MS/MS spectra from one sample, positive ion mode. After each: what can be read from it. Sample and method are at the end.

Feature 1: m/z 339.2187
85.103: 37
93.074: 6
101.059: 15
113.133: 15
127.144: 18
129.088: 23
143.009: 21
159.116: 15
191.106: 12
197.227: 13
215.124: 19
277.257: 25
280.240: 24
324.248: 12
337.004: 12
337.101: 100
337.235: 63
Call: Ion formula probably C16H35O5S+. A better scan would help confirm this. Some main peaks are unassigned, so the spectrum may be mixed. Eluted at 6.4 min.

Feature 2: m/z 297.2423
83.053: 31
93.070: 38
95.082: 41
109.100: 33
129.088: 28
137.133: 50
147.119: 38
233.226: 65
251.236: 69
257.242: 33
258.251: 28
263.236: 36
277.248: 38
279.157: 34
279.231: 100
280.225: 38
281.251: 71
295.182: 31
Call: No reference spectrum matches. No formula scored well. Mass differences fit H2O to 279.231, CH2O2 to 251.236, CH2O2 + H2O to 233.226. Small ions: 137.133 C10H17+, 93.070 C7H9+. Eluted at 6.5 min.

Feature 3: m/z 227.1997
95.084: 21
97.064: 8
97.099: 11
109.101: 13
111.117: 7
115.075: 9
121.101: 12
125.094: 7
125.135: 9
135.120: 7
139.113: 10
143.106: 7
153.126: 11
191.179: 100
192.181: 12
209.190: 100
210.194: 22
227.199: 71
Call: [M+H]+ of C14H26O2; a weak lead is delta-Tetradecalactone, CCCCCCCCCC1CCCC(=O)O1 or something close to it. Estimated probability 0.51. Eluted at 6.5 min.
Candidates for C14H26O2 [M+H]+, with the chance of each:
- delta-Tetradecalactone, CCCCCCCCCC1CCCC(=O)O1: 0.36
- gamma-Tetradecalactone, CCCCCCCCCCC1CCC(=O)O1: 0.07
- 8-heptyloxocan-2-one, CCCCCCCC1CCCCCC(=O)O1: 0.04
- not listed: 0.53
Peak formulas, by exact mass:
- 97.064 = C6H9O+
- 109.101 = C8H13+
- 111.117 = C8H15+
- 115.075 = C6H11O2+
- 121.101 = C9H13+
- 143.106 = C8H15O2+ loss of C6H12
- 191.179 = C14H23+ loss of 2 H2O
- 209.190 = C14H25O+ loss of H2O
- 227.199 = precursor

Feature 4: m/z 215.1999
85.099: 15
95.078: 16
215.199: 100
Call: Ion formula probably C13H27O2+. A better scan would help confirm this. Eluted at 6.6 min.

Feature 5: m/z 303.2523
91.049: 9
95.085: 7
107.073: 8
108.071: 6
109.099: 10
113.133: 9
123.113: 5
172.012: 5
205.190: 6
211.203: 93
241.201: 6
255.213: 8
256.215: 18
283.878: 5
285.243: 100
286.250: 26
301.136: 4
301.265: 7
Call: Tentatively the lipid MG 14:0 (C17H34O4, [M+H]+). A better scan would help confirm this. Estimated probability 0.53. Eluted at 6.6 min.
Peak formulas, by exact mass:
- 95.085 = C7H11+
- 113.133 = C8H17+
- 285.243 = C17H33O3+ loss of H2O

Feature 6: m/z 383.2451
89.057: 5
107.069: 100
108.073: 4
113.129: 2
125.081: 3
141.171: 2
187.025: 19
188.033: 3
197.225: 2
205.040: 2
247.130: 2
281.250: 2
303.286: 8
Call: [M+H]+ of C18H38O6S; a weak lead is 2-(2-tetradecoxyethoxy)ethyl hydrogen sulfate, CCCCCCCCCCCCCCOCCOCCOS(=O)(=O)O or something close to it. Class: Organic sulfuric acids and derivatives. A better scan would help confirm this. Estimated probability 0.54. Eluted at 6.5 min.
Candidates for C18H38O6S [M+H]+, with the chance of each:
- 2-(2-tetradecoxyethoxy)ethyl hydrogen sulfate, CCCCCCCCCCCCCCOCCOCCOS(=O)(=O)O: 0.54
- not listed: 0.46
Peak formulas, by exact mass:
- 107.069 = C4H11O3+

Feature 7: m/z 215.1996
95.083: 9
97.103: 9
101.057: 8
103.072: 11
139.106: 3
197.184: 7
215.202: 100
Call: Ion formula C13H27O2+; adduct and structure open. Eluted at 6.6 min.

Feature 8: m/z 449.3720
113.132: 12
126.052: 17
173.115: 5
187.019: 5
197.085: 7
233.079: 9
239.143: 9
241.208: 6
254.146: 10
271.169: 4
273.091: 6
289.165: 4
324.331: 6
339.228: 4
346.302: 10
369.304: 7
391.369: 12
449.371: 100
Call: Ion formula C25H50N2NaO3+; adduct and structure open. This ion alone may not settle the call. Eluted at 6.5 min.

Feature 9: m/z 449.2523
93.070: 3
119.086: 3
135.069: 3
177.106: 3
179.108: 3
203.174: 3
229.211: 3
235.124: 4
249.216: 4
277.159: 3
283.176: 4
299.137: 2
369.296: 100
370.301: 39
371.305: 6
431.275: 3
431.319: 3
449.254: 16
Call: Likely 2-[2-(2-tetradecoxyethoxy)ethoxy]ethyl hydrogen sulfate, CCCCCCCCCCCCCCOCCOCCOCCOS(=O)(=O)O or a close isomer (C20H42O7S, [M+Na]+). Class: Organic sulfuric acids and derivatives. Estimated probability 0.76. Eluted at 6.6 min.
Candidates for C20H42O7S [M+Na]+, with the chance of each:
- 2-[2-(2-tetradecoxyethoxy)ethoxy]ethyl hydrogen sulfate, CCCCCCCCCCCCCCOCCOCCOCCOS(=O)(=O)O: 0.76
- not listed: 0.24
Peak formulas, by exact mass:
- 369.296 = C20H42NaO4+ loss of SO3
- 449.254 = precursor

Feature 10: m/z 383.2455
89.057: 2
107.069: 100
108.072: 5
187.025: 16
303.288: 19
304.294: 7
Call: Likely 2-(2-tetradecoxyethoxy)ethyl hydrogen sulfate, CCCCCCCCCCCCCCOCCOCCOS(=O)(=O)O or a close isomer (C18H38O6S, [M+H]+). Class: Organic sulfuric acids and derivatives. Estimated probability 0.75. Eluted at 6.6 min.
Candidates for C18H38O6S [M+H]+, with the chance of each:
- 2-(2-tetradecoxyethoxy)ethyl hydrogen sulfate, CCCCCCCCCCCCCCOCCOCCOS(=O)(=O)O: 0.75
- not listed: 0.25
Peak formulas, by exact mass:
- 107.069 = C4H11O3+
- 303.288 = C18H39O3+ loss of SO3

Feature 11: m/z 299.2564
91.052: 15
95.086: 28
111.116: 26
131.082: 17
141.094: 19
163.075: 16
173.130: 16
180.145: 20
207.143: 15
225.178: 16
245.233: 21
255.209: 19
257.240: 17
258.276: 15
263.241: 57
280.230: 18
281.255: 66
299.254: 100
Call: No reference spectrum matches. No formula scored well. Small ions: 111.116 C8H15+, 95.086 C7H11+. Eluted at 6.6 min.

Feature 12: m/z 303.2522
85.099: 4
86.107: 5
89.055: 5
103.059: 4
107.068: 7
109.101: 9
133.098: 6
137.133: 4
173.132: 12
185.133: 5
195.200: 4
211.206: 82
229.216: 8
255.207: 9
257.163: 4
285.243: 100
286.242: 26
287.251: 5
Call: Tentatively the lipid MG 14:0 (C17H34O4, [M+H]+). A better scan would help confirm this. Estimated probability 0.55. Eluted at 6.6 min.
Peak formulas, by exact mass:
- 109.101 = C8H13+
- 137.133 = C10H17+
- 211.206 = C14H27O+ loss of C3H8O3
- 229.216 = C14H29O2+ loss of C3H6O2
- 285.243 = C17H33O3+ loss of H2O

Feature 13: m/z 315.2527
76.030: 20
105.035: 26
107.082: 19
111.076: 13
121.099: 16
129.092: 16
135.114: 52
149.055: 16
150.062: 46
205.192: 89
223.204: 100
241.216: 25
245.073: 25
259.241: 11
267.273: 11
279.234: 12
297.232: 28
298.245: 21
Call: Probably MG 15:1, C18H34O4, as [M+H]+. Some main peaks are unassigned, so the spectrum may be mixed. Eluted at 6.4 min.

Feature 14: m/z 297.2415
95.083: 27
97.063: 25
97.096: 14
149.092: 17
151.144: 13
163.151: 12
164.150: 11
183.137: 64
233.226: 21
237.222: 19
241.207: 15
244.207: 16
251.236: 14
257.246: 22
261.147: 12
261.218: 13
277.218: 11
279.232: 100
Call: Ion C18H33O3+, likely [M+H]+ of C18H32O3; structure open. Estimated probability 0.80. Eluted at 6.4 min.
Peak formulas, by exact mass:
- 183.137 = C11H19O2+
- 233.226 = C17H29+ loss of CH2O2 + H2O
- 237.222 = C16H29O+ loss of C2H4O2
- 251.236 = C17H31O+ loss of CH2O2
- 279.232 = C18H31O2+ loss of H2O

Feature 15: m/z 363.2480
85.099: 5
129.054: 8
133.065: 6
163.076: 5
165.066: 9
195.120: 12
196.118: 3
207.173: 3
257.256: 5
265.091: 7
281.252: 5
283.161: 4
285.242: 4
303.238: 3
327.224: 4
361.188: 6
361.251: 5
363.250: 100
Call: Ion formula probably C20H36NaO4+. A better scan would help confirm this. Eluted at 6.5 min.

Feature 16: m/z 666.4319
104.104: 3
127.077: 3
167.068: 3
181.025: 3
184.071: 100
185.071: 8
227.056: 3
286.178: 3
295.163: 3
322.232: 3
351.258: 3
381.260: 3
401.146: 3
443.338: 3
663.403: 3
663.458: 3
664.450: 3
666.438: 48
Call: Ion formula probably C33H65NO10P+. Estimated probability 0.58. Eluted at 6.4 min.

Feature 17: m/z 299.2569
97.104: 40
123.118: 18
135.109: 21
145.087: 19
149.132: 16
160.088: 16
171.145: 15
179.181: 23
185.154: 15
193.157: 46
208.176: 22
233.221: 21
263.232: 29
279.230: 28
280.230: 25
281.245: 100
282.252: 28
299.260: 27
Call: Ion formula C18H35O3+; adduct and structure open. Eluted at 6.5 min.

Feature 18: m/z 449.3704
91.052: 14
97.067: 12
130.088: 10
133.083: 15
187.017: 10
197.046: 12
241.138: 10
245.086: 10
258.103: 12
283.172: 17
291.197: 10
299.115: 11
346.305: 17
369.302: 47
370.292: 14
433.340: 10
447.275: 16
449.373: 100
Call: Ion formula C25H50N2NaO3+; adduct and structure open. This ion alone may not settle the call. Eluted at 6.5 min.

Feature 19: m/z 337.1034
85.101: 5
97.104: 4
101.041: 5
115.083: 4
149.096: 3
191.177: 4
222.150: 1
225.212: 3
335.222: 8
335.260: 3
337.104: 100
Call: Ion formula probably C18H18NaO5+. This ion alone may not settle the call. Eluted at 6.5 min.

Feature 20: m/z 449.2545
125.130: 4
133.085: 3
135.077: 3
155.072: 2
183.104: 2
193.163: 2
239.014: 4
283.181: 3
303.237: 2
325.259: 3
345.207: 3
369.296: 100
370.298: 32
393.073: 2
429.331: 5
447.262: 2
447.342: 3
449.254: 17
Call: Likely 2-[2-(2-tetradecoxyethoxy)ethoxy]ethyl hydrogen sulfate, CCCCCCCCCCCCCCOCCOCCOCCOS(=O)(=O)O or a close isomer (C20H42O7S, [M+Na]+). Estimated probability 0.76. Eluted at 6.6 min.
Candidates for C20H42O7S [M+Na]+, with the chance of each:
- 2-[2-(2-tetradecoxyethoxy)ethoxy]ethyl hydrogen sulfate, CCCCCCCCCCCCCCOCCOCCOCCOS(=O)(=O)O: 0.76
- not listed: 0.24
Peak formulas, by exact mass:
- 369.296 = C20H42NaO4+ loss of SO3
- 449.254 = precursor

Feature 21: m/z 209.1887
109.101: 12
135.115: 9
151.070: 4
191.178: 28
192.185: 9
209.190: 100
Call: Ion C14H25O+, likely [M+H]+ of C14H24O; structure open. Estimated probability 0.84. Eluted at 6.6 min.
Peak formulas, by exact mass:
- 109.101 = C8H13+
- 191.178 = C14H23+ loss of H2O
- 209.190 = precursor

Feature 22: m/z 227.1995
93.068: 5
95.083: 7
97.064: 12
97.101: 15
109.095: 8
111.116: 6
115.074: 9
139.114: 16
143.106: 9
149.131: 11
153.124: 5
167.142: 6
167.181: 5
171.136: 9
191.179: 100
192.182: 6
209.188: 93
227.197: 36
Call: [M+H]+ of C14H26O2; a weak lead is delta-Tetradecalactone, CCCCCCCCCC1CCCC(=O)O1 or something close to it. Estimated probability 0.51. Eluted at 6.5 min.
Candidates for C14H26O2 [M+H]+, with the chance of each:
- delta-Tetradecalactone, CCCCCCCCCC1CCCC(=O)O1: 0.36
- gamma-Tetradecalactone, CCCCCCCCCCC1CCC(=O)O1: 0.07
- 8-heptyloxocan-2-one, CCCCCCCC1CCCCCC(=O)O1: 0.04
- not listed: 0.53
Peak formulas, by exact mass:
- 97.064 = C6H9O+
- 97.101 = C7H13+
- 111.116 = C8H15+
- 115.074 = C6H11O2+
- 143.106 = C8H15O2+ loss of C6H12
- 167.142 = C11H19O+ loss of C3H8O
- 171.136 = C10H19O2+ loss of C4H8
- 191.179 = C14H23+ loss of 2 H2O
- 209.188 = C14H25O+ loss of H2O

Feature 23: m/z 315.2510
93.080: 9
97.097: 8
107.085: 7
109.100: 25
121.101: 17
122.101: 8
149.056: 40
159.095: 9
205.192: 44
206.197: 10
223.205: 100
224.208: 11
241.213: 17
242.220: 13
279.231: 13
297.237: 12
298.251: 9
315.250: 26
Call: Tentatively the lipid MG 15:1 (C18H34O4, [M+H]+). A better scan would help confirm this. Estimated probability 0.54. Eluted at 6.4 min.
Peak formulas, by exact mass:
- 107.085 = C8H11+
- 109.100 = C8H13+
- 121.101 = C9H13+
- 223.205 = C15H27O+ loss of C3H8O3
- 279.231 = C18H31O2+ loss of 2 H2O
- 315.250 = precursor

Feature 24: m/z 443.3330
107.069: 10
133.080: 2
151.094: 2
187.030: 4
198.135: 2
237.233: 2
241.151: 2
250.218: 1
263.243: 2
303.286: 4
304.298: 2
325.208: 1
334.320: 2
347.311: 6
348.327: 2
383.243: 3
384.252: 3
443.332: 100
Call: Ion formula probably C23H48NaO6+. This ion alone may not settle the call. Eluted at 6.6 min.

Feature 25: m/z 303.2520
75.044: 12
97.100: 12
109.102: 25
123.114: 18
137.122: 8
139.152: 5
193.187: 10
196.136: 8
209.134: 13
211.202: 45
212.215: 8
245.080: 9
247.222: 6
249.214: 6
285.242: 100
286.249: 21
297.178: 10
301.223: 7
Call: Tentatively the lipid MG 14:0 (C17H34O4, [M+H]+). A better scan would help confirm this. Estimated probability 0.53. Eluted at 6.5 min.
Peak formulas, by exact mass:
- 75.044 = C3H7O2+
- 97.100 = C7H13+
- 109.102 = C8H13+
- 285.242 = C17H33O3+ loss of H2O

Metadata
Organism or sample type: Homo sapiens
Mass spectrometer: maXis
Study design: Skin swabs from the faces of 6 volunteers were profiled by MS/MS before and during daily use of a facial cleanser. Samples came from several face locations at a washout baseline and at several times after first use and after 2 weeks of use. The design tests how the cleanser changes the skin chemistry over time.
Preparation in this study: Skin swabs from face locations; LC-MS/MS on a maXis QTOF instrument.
Material: facial skin swab
Treatment: Colgate facial cleanser
Time: day 1, 0 hours after first use
Project: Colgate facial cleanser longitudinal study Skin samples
